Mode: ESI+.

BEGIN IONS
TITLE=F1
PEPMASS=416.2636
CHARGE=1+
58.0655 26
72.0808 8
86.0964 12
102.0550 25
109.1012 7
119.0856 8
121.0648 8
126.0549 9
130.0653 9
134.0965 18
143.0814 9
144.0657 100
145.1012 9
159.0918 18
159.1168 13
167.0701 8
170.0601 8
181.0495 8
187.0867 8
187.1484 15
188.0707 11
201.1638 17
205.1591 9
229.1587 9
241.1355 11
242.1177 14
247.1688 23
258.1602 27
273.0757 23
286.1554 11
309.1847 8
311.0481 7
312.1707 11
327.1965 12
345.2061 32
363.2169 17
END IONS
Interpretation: Ion formula probably C21H38NO7+. This scan alone may not settle the call. Retention 224 s.
Peak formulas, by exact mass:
- 363.2169 C21H31O5+
- 345.2061 C21H29O4+
- 327.1965 C21H27O3+
- 205.1591 C14H21O+
- 201.1638 C15H21+
- 188.0707 C11H10NO2+
- 187.1484 C14H19+
- 181.0495 C9H9O4+
- 170.0601 C11H8NO+
- 167.0701 C9H11O3+
- 159.1168 C12H15+
- 145.1012 C11H13+
- 121.0648 C8H9O+
- 119.0856 C9H11+
- 109.1012 C8H13+

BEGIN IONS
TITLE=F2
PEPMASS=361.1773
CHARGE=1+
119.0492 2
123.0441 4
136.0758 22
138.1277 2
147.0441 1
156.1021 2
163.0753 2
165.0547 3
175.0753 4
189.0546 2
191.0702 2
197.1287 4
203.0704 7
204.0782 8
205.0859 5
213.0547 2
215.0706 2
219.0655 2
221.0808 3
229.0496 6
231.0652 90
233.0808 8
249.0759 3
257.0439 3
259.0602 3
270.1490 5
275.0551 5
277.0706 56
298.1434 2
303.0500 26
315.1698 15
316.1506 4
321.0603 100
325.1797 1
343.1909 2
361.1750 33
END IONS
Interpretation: Ion formula probably C19H25N2O5+. This scan alone may not settle the call. Some main peaks are unassigned, so the spectrum may be mixed. Retention 225 s.

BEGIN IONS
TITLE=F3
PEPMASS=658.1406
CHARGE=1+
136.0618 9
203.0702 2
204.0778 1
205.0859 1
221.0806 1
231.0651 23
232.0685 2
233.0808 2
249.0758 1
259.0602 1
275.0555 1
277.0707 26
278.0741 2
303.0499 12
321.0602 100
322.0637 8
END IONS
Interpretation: Ion formula probably C30H28NO16+. This ion alone may not settle the call. Retention 225 s.
Peak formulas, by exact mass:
- 321.0602 C15H13O8+
- 303.0499 C15H11O7+
- 277.0707 C14H13O6+
- 231.0651 C13H11O4+

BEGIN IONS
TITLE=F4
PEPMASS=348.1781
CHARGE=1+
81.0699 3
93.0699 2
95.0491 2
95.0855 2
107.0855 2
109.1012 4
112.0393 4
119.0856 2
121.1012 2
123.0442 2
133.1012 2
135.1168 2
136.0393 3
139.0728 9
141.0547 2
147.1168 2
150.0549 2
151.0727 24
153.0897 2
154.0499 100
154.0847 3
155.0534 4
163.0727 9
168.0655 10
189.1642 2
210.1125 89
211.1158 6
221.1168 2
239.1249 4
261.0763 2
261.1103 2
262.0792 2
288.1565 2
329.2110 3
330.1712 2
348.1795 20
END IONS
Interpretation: Ion formula probably C19H26NO5+. Retention 225 s.
Peak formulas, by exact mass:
- 348.1795 C19H26NO5+ precursor
- 210.1125 C11H16NO3+
- 168.0655 C8H10NO3+
- 154.0499 C7H8NO3+
- 112.0393 C5H6NO2+
- 109.1012 C8H13+

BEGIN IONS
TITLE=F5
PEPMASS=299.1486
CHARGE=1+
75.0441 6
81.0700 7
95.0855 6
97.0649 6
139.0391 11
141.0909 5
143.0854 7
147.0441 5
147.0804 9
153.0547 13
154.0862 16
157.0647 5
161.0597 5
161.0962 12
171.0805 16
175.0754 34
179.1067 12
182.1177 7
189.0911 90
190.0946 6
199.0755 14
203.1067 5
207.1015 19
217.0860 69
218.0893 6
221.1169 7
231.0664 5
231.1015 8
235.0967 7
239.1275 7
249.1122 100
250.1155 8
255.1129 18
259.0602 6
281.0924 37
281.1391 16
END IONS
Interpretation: Ion formula probably C15H23O6+. This ion alone may not settle the call. Retention 225 s.
Peak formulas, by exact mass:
- 281.1391 C15H21O5+
- 249.1122 C14H17O4+
- 239.1275 C13H19O4+
- 235.0967 C13H15O4+
- 231.1015 C14H15O3+
- 221.1169 C13H17O3+
- 217.0860 C13H13O3+
- 207.1015 C12H15O3+
- 203.1067 C13H15O2+
- 199.0755 C13H11O2+
- 189.0911 C12H13O2+
- 179.1067 C11H15O2+
- 171.0805 C12H11O+
- 161.0962 C11H13O+
- 161.0597 C10H9O2+
- 157.0647 C11H9O+
- 153.0547 C8H9O3+
- 147.0804 C10H11O+
- 147.0441 C9H7O2+
- 143.0854 C11H11+
- 141.0909 C8H13O2+
- 139.0391 C7H7O3+
- 97.0649 C6H9O+
- 95.0855 C7H11+
- 81.0700 C6H9+
- 75.0441 C3H7O2+

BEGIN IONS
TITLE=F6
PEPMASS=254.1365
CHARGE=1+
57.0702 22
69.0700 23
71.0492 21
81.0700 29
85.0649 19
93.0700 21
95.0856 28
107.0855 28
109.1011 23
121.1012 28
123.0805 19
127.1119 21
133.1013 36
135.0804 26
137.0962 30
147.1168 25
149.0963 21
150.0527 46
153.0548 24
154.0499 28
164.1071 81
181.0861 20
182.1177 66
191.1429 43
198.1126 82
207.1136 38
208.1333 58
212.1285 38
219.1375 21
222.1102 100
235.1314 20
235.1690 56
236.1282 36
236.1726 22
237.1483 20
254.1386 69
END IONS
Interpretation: Ion formula probably C13H20NO4+. Retention 226 s.
Peak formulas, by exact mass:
- 254.1386 C13H20NO4+ precursor
- 236.1282 C13H18NO3+
- 212.1285 C11H18NO3+
- 208.1333 C12H18NO2+
- 198.1126 C10H16NO3+
- 182.1177 C10H16NO2+
- 181.0861 C10H13O3+
- 164.1071 C10H14NO+
- 154.0499 C7H8NO3+
- 153.0548 C8H9O3+
- 149.0963 C10H13O+
- 147.1168 C11H15+
- 137.0962 C9H13O+
- 135.0804 C9H11O+
- 133.1013 C10H13+
- 127.1119 C8H15O+
- 123.0805 C8H11O+
- 121.1012 C9H13+
- 109.1011 C8H13+
- 107.0855 C8H11+
- 95.0856 C7H11+
- 93.0700 C7H9+
- 85.0649 C5H9O+
- 81.0700 C6H9+
- 71.0492 C4H7O+
- 69.0700 C5H9+
- 57.0702 C4H9+

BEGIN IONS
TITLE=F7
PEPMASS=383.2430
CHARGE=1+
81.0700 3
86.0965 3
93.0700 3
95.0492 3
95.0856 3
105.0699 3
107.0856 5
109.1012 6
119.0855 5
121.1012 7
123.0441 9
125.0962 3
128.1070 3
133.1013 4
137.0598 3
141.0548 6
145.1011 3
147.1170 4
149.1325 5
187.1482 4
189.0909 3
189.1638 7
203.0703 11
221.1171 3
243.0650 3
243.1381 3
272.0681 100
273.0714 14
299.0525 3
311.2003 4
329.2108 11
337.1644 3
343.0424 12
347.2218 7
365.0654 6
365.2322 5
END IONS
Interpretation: C21H35O6+; most likely C21H34O6 as [M+H]+. No structure assigned. Some main peaks are unassigned, so the spectrum may be mixed. Retention 227 s.

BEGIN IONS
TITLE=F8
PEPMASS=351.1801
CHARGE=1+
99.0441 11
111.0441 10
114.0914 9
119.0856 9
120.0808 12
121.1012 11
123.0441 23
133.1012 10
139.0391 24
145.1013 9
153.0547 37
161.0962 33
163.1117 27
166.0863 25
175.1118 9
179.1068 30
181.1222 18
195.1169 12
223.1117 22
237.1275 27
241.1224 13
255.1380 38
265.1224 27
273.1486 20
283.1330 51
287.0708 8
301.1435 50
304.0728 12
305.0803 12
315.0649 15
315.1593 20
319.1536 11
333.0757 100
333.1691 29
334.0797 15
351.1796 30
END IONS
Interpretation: Precursor loses H2O to 333.1691, CH4O to 319.1536, 2 H2O to 315.1593. Fragments with one fitting formula: 163.1117 C11H15O+, 153.0547 C8H9O3+, 145.1013 C11H13+, 139.0391 C7H7O3+, 133.1012 C10H13+, 123.0441 C7H7O2+, 121.1012 C9H13+, 120.0808 C8H10N+, 119.0856 C9H11+, 114.0914 C6H12NO+, 111.0441 C6H7O2+, 99.0441 C5H7O2+. Retention 227 s.

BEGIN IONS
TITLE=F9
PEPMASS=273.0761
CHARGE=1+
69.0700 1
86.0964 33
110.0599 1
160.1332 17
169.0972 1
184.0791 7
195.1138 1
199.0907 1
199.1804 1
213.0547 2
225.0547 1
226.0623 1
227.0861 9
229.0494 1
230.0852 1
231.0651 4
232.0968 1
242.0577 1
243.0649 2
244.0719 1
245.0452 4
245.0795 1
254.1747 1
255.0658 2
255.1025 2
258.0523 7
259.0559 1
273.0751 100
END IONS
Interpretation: Precursor loses C2H4 to 245.0452, C2H2O to 231.0651. Fragments with one fitting formula: 86.0964 C5H12N+. Possible markers: 86.0964 (leucine or isoleucine immonium). Retention 227 s.

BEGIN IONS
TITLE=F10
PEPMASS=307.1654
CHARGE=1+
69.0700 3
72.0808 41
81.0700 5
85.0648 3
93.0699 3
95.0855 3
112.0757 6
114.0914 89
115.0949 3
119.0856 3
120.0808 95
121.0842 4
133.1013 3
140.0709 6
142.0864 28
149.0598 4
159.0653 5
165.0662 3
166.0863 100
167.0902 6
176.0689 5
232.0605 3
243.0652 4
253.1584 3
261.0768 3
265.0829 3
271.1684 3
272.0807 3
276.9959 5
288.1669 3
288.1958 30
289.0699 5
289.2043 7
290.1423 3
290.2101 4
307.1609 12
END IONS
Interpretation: [M+H]+ of C16H22N2O4; a weak lead is Acetyl-valyl-phenylalanine, CC(=O)NC(C(=O)NC(Cc1ccccc1)C(=O)O)C(C)C or something close to it. Retention 229 s.
Candidates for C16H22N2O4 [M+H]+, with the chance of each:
- Acetyl-valyl-phenylalanine, CC(=O)NC(C(=O)NC(Cc1ccccc1)C(=O)O)C(C)C, p=0.54
- none of these, p=0.46
Peak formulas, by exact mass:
- 166.0863 C9H12NO2+
- 159.0653 C7H11O4+
- 149.0598 C9H9O2+
- 142.0864 C7H12NO2+
- 140.0709 C7H10NO2+
- 120.0808 C8H10N+
- 114.0914 C6H12NO+
- 112.0757 C6H10NO+
- 81.0700 C6H9+
- 72.0808 C4H10N+

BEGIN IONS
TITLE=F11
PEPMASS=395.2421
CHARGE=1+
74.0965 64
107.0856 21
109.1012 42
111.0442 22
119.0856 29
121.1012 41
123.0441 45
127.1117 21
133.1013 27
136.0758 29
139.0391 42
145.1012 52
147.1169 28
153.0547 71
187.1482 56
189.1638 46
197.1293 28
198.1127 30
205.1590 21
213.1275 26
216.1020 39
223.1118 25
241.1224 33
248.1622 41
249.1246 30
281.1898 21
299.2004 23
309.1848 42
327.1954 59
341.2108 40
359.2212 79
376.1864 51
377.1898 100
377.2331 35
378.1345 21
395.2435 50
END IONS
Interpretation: C22H35O6+; most likely C22H34O6 as [M+H]+. No structure assigned. Retention 230 s.
Candidates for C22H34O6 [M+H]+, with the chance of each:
- Guignardone W, COC1CC(O)C2=C(CC3C(C(C)=CCC(O)C(C)(C)O)CCC3(C)O2)C1=O, p=0.35
- none of these, p=0.65
Peak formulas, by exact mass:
- 395.2435 C22H35O6+ precursor
- 377.2331 C22H33O5+
- 359.2212 C22H31O4+
- 341.2108 C22H29O3+
- 327.1954 C21H27O3+
- 309.1848 C21H25O2+
- 299.2004 C20H27O2+
- 281.1898 C20H25O+
- 213.1275 C15H17O+
- 205.1590 C14H21O+
- 189.1638 C14H21+
- 187.1482 C14H19+
- 153.0547 C8H9O3+
- 147.1169 C11H15+
- 145.1012 C11H13+
- 139.0391 C7H7O3+
- 133.1013 C10H13+
- 127.1117 C8H15O+
- 123.0441 C7H7O2+
- 121.1012 C9H13+
- 119.0856 C9H11+
- 111.0442 C6H7O2+
- 109.1012 C8H13+
- 107.0856 C8H11+

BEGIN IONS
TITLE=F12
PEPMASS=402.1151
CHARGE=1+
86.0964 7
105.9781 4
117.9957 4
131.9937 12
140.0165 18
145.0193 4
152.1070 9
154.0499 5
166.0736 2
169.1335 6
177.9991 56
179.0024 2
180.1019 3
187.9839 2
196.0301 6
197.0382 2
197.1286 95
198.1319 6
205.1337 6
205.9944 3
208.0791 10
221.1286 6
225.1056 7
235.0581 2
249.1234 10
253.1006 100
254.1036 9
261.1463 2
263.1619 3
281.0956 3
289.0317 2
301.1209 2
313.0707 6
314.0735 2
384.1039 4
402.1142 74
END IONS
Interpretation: Ranked ion formulas (unconfirmed): C16H24N3O5S2+ (97% of fragment height). If right, neutral C16H23N3O5S2, [M+H]+. Under C16H24N3O5S2+: fragment formulas: 253.1006 C12H17N2O2S+, 249.1234 C13H17N2O3+, 225.1056 C11H17N2OS+, 221.1286 C12H17N2O2+, 208.0791 C11H14NOS+, 205.1337 C12H17N2O+, 197.1286 C10H17N2O2+, 177.9991 C5H8NO2S2+, 169.1335 C9H17N2O+, 154.0499 C7H8NO3+, 152.1070 C9H14NO+, 140.0165 C6H6NOS+, 117.9957 C3H4NO2S+, 86.0964 C5H12N+. Retention 231 s.

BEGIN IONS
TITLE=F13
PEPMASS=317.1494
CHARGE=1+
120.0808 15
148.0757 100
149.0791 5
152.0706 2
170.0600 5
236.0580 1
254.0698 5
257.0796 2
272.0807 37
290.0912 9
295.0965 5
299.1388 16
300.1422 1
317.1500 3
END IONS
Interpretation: Ion formula probably C17H21N2O4+. Retention 231 s.
Peak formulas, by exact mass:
- 317.1500 C17H21N2O4+ precursor
- 299.1388 C17H19N2O3+
- 170.0600 C11H8NO+
- 148.0757 C9H10NO+
- 120.0808 C8H10N+

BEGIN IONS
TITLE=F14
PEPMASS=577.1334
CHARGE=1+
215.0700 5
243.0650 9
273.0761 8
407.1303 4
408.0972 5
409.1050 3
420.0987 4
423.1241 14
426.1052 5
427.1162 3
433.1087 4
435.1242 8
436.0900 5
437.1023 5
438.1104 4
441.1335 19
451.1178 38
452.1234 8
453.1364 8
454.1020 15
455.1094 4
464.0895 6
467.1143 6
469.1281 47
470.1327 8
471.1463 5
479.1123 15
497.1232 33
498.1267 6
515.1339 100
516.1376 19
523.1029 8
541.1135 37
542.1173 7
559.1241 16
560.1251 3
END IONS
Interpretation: [M+H]+ of C30H24O12; best candidate, uncertain: COc1cc(O)c2c(c1)C1=C(c3c(O)c(O)cc(C)c3-c3cc(OC)cc(O)c3C(=O)O)C(=O)C(O)=CC1(C)OC2=O. Retention 231 s.
Candidates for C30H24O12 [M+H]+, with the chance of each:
- COc1cc(O)c2c(c1)C1=C(c3c(O)c(O)cc(C)c3-c3cc(OC)cc(O)c3C(=O)O)C(=O)C(O)=CC1(C)OC2=O, p=0.57
- none of these, p=0.43
Peak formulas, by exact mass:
- 559.1241 C30H23O11+
- 541.1135 C30H21O10+
- 523.1029 C30H19O9+
- 515.1339 C29H23O9+
- 497.1232 C29H21O8+
- 479.1123 C29H19O7+
- 469.1281 C28H21O7+
- 451.1178 C28H19O6+
- 441.1335 C27H21O6+
- 437.1023 C27H17O6+
- 435.1242 C28H19O5+
- 423.1241 C27H19O5+
- 273.0761 C15H13O5+
- 243.0650 C14H11O4+
- 215.0700 C13H11O3+

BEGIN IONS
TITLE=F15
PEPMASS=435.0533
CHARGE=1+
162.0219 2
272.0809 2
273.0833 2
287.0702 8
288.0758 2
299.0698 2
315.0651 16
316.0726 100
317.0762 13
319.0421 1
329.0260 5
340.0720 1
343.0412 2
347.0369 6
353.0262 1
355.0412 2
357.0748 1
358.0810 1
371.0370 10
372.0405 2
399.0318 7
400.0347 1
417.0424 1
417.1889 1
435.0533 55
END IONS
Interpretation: Ion formula probably C23H15O7S+. This ion alone may not settle the call. Retention 233 s.
Peak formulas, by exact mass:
- 435.0533 C23H15O7S+ precursor
- 347.0369 C20H11O4S+
- 316.0726 C20H12O4+•
- 315.0651 C20H11O4+
- 287.0702 C19H11O3+

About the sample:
Organism: Alternaria
Mass spectrometer: Q Exactive
Sample: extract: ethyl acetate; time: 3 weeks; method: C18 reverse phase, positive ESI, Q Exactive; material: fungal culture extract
Project: Chemical and Genetic Fungal Diversity
